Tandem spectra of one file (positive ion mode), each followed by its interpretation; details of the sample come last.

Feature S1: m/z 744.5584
• 109.1009 — 5 [C8H13+]
• 111.1132 — 5
• 184.0722 — 100
• 265.2530 — 11 [C18H33O+]
• 267.2654 — 10 [C18H35O+]
• 306.2751 — 7
• 308.2954 — 6 [C20H38NO+]
• 529.6858 — 5
• 603.5342 — 25 [C39H71O4+ (C2H8NO4P lost)]
• 604.5336 — 18
• 605.5464 — 37 [C39H73O4+ (C2H6NO4P lost)]
• 606.5539 — 13
• 607.5563 — 11
• 683.4955 — 5 [C39H72O7P+ (C2H7NO lost)]
Which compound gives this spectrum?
Best ion formula, uncertain: C41H79NO8P+. Confidence 0.57. RT 506 s.

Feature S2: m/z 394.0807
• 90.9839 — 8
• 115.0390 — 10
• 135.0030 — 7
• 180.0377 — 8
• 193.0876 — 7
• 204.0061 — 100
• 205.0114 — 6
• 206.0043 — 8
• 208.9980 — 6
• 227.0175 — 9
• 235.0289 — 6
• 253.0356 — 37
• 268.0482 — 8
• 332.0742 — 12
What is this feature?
Fragments with one fitting formula: 115.0390 C5H7O3+. No formula scored well. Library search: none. RT 17 s.

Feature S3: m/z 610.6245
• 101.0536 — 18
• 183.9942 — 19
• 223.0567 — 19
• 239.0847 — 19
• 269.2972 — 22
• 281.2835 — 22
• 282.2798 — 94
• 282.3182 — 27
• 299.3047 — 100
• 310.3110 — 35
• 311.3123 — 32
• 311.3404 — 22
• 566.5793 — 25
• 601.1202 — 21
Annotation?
Formula candidates: C38H80N3O2+, score 0.11. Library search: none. RT 638 s.

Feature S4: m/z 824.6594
• 124.9985 — 12 [C2H6O4P+]
• 146.9809 — 9
• 184.0728 — 100
• 185.0810 — 13 [C9H13O4+]
• 333.0963 — 8
• 334.1275 — 7
• 573.4934 — 9
• 642.5862 — 10
• 756.5576 — 9
• 756.6237 — 7 [C44H87NO6P+ (C4H4O lost)]
• 761.5299 — 6
• 764.5971 — 11 [C45H83NO6P+ (C3H8O lost)]
• 765.5775 — 7 [C45H82O7P+ (C3H9N lost)]
• 766.5775 — 12 [C44H81NO7P+ (C4H10 lost)]
What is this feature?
A weak lead: PC O-40:4, C48H90NO7P, [M+H]+. This scan alone may not settle the call. Confidence 0.67. RT 541 s.

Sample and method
Acquired on: maXis
Study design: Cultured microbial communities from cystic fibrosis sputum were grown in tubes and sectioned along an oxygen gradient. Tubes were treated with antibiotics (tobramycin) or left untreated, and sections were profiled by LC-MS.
Run details: run type: blank
Title: 3D WinCF Tubes
